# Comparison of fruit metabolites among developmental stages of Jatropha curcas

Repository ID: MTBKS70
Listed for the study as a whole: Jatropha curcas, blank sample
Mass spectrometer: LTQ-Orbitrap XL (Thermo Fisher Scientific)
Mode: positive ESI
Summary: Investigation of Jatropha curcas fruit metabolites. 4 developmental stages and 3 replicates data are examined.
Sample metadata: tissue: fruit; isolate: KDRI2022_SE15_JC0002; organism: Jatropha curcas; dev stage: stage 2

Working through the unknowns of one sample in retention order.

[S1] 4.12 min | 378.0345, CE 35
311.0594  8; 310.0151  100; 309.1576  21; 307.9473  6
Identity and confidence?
Reads as inorganic or metal-containing ion. This scan alone may not settle the call. Estimated probability 0.78.

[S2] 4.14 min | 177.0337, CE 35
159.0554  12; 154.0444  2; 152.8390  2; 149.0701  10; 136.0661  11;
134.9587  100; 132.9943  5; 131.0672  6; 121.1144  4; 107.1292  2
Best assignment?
Reads as inorganic or metal-containing ion. This scan alone may not settle the call. Estimated probability 0.78.

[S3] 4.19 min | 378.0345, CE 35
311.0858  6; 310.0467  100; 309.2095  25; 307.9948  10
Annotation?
Reads as inorganic or metal-containing ion. This scan alone may not settle the call. Estimated probability 0.78.

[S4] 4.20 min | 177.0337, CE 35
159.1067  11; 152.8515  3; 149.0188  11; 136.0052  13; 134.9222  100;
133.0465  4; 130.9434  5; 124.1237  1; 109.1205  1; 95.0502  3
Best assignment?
Reads as inorganic or metal-containing ion. This scan alone may not settle the call. Estimated probability 0.78.

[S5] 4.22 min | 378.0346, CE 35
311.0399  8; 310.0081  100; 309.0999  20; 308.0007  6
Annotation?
Reads as inorganic or metal-containing ion. This scan alone may not settle the call. Estimated probability 0.78.

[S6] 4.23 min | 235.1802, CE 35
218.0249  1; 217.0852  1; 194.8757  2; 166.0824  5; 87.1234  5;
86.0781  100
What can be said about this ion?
Tentative composition C14H23N2O+. Some main peaks are unassigned, so the spectrum may be mixed.

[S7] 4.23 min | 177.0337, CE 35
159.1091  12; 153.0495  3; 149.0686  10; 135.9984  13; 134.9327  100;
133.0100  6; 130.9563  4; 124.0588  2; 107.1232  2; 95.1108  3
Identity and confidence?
Reads as inorganic or metal-containing ion. This scan alone may not settle the call. Estimated probability 0.78.

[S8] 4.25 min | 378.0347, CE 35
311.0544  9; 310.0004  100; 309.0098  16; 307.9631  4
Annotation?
Reads as inorganic or metal-containing ion. This scan alone may not settle the call. Estimated probability 0.78.
